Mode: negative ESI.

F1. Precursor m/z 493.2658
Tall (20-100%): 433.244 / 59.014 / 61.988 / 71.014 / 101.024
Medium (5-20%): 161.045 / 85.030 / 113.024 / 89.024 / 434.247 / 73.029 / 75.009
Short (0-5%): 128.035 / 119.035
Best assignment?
The ion is C23H41O11-. Estimated probability 0.97. Collision energy 27.5.
Assigned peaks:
- 59.014 C2H3O2-
- 71.014 C3H3O2-
- 73.029 C3H5O2-
- 75.009 C2H3O3-
- 85.030 C4H5O2-
- 89.024 C3H5O3-
- 101.024 C4H5O3-
- 113.024 C5H5O3-
- 119.035 C4H7O4-
- 161.045 C6H9O5-

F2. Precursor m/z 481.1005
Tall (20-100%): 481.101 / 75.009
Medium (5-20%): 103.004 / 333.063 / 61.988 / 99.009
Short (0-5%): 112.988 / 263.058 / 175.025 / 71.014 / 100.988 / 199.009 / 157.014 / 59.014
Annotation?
By mass alone: 103.004 C3H3O4-, 99.009 C4H3O3-, 75.009 C2H3O3-, 71.014 C3H3O2-, 59.014 C2H3O2-. Collision energy 27.5.

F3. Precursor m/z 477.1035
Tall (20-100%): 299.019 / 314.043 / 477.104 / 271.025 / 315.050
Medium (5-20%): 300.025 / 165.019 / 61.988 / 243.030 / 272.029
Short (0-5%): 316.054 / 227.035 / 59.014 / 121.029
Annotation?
The ion is C22H21O12-. Collision energy 27.5.

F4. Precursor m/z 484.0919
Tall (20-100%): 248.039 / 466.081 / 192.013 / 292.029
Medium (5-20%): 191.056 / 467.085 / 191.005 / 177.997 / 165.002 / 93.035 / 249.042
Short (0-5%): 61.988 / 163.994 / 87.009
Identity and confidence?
Formula candidates: C20H22NO11S-, score 0.63. If right, neutral C20H23NO11S, [M-H]-. If C20H22NO11S-: peaks explained: 466.081 C20H20NO10S-, 292.029 C13H10NO5S-, 248.039 C12H10NO3S-, 192.013 C9H6NO2S-, 191.056 C7H11O6-, 191.005 C2H7O10-, 165.002 C8H5O2S-, 93.035 C6H5O-. Collision energy 27.5.

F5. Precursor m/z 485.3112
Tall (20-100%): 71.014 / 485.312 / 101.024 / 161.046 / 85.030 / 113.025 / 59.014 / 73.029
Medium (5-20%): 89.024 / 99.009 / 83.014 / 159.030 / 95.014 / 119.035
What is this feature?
Ion C26H45O8-, likely [M-H]- of C26H46O8; structure open. Likely class: Prenol lipids. Estimated probability 0.86. Collision energy 27.5.
Assigned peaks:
- 59.014 C2H3O2-
- 71.014 C3H3O2-
- 73.029 C3H5O2-
- 83.014 C4H3O2-
- 85.030 C4H5O2-
- 89.024 C3H5O3-
- 95.014 C5H3O2-
- 99.009 C4H3O3-
- 101.024 C4H5O3-
- 113.025 C5H5O3-
- 119.035 C4H7O4-
- 159.030 C6H7O5-
- 161.046 C6H9O5-
- 485.312 C26H45O8- precursor

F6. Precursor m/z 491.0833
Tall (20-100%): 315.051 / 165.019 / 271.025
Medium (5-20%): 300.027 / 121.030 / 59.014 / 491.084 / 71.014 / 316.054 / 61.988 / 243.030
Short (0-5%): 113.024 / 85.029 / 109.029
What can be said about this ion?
[M-H]- of C22H20O13; probably COc1cc(-c2oc3cc(O)cc(O)c3c(=O)c2OC2OC(C(=O)O)C(O)C(O)C2O)ccc1O or a near isomer. Likely class: Flavonoids. Estimated probability 0.86. Collision energy 27.5.
Assigned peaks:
- 59.014 C2H3O2-
- 71.014 C3H3O2-
- 85.029 C4H5O2-
- 109.029 C6H5O2-
- 113.024 C5H5O3-
- 121.030 C7H5O2-
- 165.019 C8H5O4-
- 243.030 C13H7O5-
- 300.027 C15H8O7-•
- 315.051 C16H11O7-
- 491.084 C22H19O13- precursor
Possible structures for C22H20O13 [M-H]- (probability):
- 36% COc1cc(-c2oc3cc(O)cc(O)c3c(=O)c2OC2OC(C(=O)O)C(O)C(O)C2O)ccc1O
- 64% not listed

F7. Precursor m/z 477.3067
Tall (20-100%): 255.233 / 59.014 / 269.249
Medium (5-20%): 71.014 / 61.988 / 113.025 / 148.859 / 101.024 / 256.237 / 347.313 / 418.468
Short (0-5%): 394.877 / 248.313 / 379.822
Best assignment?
By mass alone: 113.025 C5H5O3-, 101.024 C4H5O3-, 71.014 C3H3O2-, 59.014 C2H3O2-. Collision energy 27.5.

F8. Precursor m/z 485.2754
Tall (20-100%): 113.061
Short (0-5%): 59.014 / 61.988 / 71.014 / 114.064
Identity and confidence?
Tentative composition C25H41O9-. Estimated probability 0.90. Collision energy 27.5.
Assigned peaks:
- 59.014 C2H3O2-
- 113.061 C6H9O2-

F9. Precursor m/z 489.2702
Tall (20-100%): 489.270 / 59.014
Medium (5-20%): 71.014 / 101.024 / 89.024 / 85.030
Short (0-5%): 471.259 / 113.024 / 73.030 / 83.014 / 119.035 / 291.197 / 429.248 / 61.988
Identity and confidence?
Ion C24H41O10-, likely [M-H]- of C24H42O10; structure open. Estimated probability 0.73. Collision energy 27.5.
Assigned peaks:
- 59.014 C2H3O2-
- 71.014 C3H3O2-
- 73.030 C3H5O2-
- 83.014 C4H3O2-
- 85.030 C4H5O2-
- 89.024 C3H5O3-
- 101.024 C4H5O3-
- 113.024 C5H5O3-
- 119.035 C4H7O4-
- 489.270 C24H41O10- precursor

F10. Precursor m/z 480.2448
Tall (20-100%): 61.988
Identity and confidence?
Formula candidates: C21H38NO11-, score 0.89. Collision energy 27.5.

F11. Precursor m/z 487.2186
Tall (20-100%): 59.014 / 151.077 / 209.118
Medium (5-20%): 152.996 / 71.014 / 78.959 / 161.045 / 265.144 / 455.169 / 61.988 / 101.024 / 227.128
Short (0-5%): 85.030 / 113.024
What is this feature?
Ion C23H35O11-, likely [M+HCOO]- of C22H34O9; structure open. Estimated probability 0.71. Collision energy 27.5.
Assigned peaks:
- 59.014 C2H3O2-
- 71.014 C3H3O2-
- 85.030 C4H5O2-
- 101.024 C4H5O3-
- 151.077 C9H11O2-
- 161.045 C6H9O5-
- 209.118 C12H17O3-
- 265.144 C15H21O4-
Possible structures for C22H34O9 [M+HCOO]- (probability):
- 33% CC1CCCC=CC2CC(OC3OC(CO)C(O)C(O)C3O)CC2C(O)C=CC(=O)O1
- 67% not listed

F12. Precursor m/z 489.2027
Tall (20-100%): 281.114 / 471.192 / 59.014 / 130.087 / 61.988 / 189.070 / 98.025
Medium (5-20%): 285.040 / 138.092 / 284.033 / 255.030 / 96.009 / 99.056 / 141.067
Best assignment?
Tentative composition C28H29N2O6-. Estimated probability 0.68. Collision energy 27.5.
Assigned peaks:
- 59.014 C2H3O2-
- 96.009 C4H2NO2-
- 98.025 C4H4NO2-
- 99.056 C4H7N2O-
- 130.087 C6H12NO2-
- 138.092 C8H12NO-
- 141.067 C6H9N2O2-
- 281.114 C13H17N2O5-
- 284.033 C15H8O6-•

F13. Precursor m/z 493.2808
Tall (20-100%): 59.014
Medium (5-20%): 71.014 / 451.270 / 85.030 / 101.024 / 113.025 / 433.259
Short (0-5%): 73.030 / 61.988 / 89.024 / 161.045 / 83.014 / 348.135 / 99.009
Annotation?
Neutral losses: C2H2O to 451.270. By mass alone: 113.025 C5H5O3-, 101.024 C4H5O3-, 85.030 C4H5O2-, 71.014 C3H3O2-, 59.014 C2H3O2-. Collision energy 27.5.

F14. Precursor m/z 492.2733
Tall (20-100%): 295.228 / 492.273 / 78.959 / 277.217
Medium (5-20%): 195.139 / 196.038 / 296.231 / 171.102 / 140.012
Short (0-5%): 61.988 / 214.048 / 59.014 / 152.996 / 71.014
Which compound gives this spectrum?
The ion is C23H43NO8P-. Collision energy 27.5.

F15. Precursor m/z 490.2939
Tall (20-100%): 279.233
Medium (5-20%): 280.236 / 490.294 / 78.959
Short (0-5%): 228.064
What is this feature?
Ion C24H45NO7P-, likely [M-H]- of C24H46NO7P; structure open. Collision energy 27.5.

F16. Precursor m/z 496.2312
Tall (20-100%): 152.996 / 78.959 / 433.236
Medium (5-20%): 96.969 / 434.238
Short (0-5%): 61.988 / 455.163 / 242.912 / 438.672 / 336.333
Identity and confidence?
Ion C21H39NO10P-, likely [M-H]- of C21H40NO10P; structure open. Likely class: Glycerophospholipids. Estimated probability 0.76. Collision energy 27.5.
Assigned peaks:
- 78.959 O3P-
- 96.969 H2O4P-
- 152.996 C3H6O5P-

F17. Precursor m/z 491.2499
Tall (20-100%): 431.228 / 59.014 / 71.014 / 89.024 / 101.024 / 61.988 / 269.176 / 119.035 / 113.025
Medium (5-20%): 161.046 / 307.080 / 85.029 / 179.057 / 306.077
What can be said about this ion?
The ion is C23H39O11-. Estimated probability 1.00. Collision energy 27.5.
Assigned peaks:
- 59.014 C2H3O2-
- 71.014 C3H3O2-
- 85.029 C4H5O2-
- 89.024 C3H5O3-
- 101.024 C4H5O3-
- 113.025 C5H5O3-
- 119.035 C4H7O4-
- 161.046 C6H9O5-
- 179.057 C6H11O6-

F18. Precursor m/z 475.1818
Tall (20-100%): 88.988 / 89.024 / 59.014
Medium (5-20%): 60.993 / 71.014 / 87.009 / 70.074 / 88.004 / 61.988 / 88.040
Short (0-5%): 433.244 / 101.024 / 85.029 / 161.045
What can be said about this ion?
By mass alone: 89.024 C3H5O3-, 88.040 C3H6NO2-, 87.009 C3H3O3-, 71.014 C3H3O2-, 59.014 C2H3O2-. Possible markers: 89.024 (lactate). Collision energy 27.5.

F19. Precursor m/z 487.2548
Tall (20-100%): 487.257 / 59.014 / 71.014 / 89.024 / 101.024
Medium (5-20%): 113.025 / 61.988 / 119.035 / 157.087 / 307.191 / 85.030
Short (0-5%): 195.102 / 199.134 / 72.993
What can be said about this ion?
By mass alone: 157.087 C8H13O3-, 113.025 C5H5O3-, 101.024 C4H5O3-, 89.024 C3H5O3-, 85.030 C4H5O2-, 72.993 C2HO3-, 71.014 C3H3O2-, 59.014 C2H3O2-. Possible markers: 113.025 (hexuronic acid or hexose fragment), 89.024 (lactate). Collision energy 27.5.

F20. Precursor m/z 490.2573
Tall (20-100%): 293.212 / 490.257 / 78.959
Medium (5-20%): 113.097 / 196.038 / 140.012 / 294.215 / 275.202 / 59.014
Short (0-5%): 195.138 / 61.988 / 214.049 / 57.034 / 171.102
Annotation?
A weak lead: LPE 18:3;O, C23H42NO8P, [M-H]-. Estimated probability 0.88. Collision energy 27.5.
Assigned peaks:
- 59.014 C2H3O2-
- 78.959 O3P-
- 113.097 C7H13O-
- 140.012 C2H7NO4P-
- 196.038 C5H11NO5P-
- 275.202 C18H27O2-
- 293.212 C18H29O3-
- 490.257 C23H41NO8P- precursor

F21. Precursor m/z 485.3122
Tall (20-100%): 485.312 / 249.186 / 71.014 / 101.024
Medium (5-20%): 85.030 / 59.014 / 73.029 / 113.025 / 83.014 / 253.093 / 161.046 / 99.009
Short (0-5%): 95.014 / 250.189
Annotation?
Ion C26H45O8-, likely [M-H]- of C26H46O8; structure open. Likely class: Prenol lipids. Estimated probability 0.82. Collision energy 27.5.
Assigned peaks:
- 59.014 C2H3O2-
- 71.014 C3H3O2-
- 73.029 C3H5O2-
- 83.014 C4H3O2-
- 85.030 C4H5O2-
- 95.014 C5H3O2-
- 99.009 C4H3O3-
- 101.024 C4H5O3-
- 113.025 C5H5O3-
- 161.046 C6H9O5-
- 249.186 C16H25O2-
- 253.093 C9H17O8-
- 485.312 C26H45O8- precursor

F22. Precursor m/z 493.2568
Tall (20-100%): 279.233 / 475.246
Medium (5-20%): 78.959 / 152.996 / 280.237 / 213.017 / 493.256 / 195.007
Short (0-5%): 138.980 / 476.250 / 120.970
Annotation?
Ion C23H42O9P-, likely [M-H]- of C23H43O9P; structure open. Collision energy 27.5.

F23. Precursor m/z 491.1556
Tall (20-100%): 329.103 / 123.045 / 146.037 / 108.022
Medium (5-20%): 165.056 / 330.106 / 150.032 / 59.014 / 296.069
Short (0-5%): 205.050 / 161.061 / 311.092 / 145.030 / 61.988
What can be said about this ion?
Ion C24H27O11-, likely [M-H]- of C24H28O11; structure open. Estimated probability 0.97. Collision energy 27.5.
Assigned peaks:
- 59.014 C2H3O2-
- 108.022 C6H4O2-•
- 123.045 C7H7O2-
- 146.037 C9H6O2-•
- 161.061 C10H9O2-
- 165.056 C9H9O3-
- 205.050 C11H9O4-

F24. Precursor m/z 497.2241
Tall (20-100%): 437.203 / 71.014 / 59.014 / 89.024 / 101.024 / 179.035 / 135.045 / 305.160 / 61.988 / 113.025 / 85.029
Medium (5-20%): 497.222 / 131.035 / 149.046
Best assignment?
The ion is C21H37O13-. Estimated probability 0.98. Collision energy 27.5.
Assigned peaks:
- 59.014 C2H3O2-
- 71.014 C3H3O2-
- 85.029 C4H5O2-
- 89.024 C3H5O3-
- 101.024 C4H5O3-
- 113.025 C5H5O3-
- 131.035 C5H7O4-
- 135.045 C8H7O2-
- 149.046 C5H9O5-
- 179.035 C9H7O4-
- 497.222 C21H37O13- precursor

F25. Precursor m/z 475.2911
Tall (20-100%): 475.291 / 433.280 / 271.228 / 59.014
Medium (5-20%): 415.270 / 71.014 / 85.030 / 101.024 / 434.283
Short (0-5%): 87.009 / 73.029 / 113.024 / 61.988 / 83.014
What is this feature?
The ion is C24H43O9-. Estimated probability 1.00. Collision energy 27.5.
Assigned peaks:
- 59.014 C2H3O2-
- 71.014 C3H3O2-
- 73.029 C3H5O2-
- 83.014 C4H3O2-
- 85.030 C4H5O2-
- 87.009 C3H3O3-
- 101.024 C4H5O3-
- 113.024 C5H5O3-
- 271.228 C16H31O3-
- 475.291 C24H43O9- precursor

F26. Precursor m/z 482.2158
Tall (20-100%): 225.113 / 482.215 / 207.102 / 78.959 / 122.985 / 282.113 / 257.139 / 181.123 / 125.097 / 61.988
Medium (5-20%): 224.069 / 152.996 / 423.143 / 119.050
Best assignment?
Neutral losses: C3H9N to 423.143. By mass alone: 125.097 C8H13O-, 119.050 C8H7O-. Collision energy 27.5.

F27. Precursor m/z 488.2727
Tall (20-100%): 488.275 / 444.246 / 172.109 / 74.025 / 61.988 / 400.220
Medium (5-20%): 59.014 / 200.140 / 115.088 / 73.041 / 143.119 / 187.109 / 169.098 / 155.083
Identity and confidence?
By mass alone: 172.109 C7H14N3O2-, 169.098 C8H13N2O2-, 155.083 C7H11N2O2-, 115.088 C5H11N2O-, 74.025 C2H4NO2-, 73.041 C2H5N2O-, 59.014 C2H3O2-. Possible markers: 74.025 (glycinate). Collision energy 27.5.

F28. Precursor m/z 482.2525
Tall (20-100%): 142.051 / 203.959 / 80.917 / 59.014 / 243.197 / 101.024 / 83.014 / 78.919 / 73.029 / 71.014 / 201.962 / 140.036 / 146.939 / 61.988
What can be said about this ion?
By mass alone: 140.036 C6H6NO3-, 101.024 C4H5O3-, 83.014 C4H3O2-, 73.029 C3H5O2-, 71.014 C3H3O2-, 59.014 C2H3O2-. Collision energy 27.5.

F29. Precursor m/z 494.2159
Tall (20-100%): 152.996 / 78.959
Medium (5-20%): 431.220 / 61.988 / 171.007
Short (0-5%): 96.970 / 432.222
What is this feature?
Ion C21H37NO10P-, likely [M-H]- of C21H38NO10P; structure open. Likely class: Glycerophospholipids. Estimated probability 0.83. Collision energy 27.5.
Assigned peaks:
- 78.959 O3P-
- 152.996 C3H6O5P-
- 171.007 C3H8O6P-

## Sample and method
Organism listed for the study: Lycium chinense
MS platform: Q Exactive
Project: Reference metabolome of Lycium chinense, several tissues, redundant spectra removed
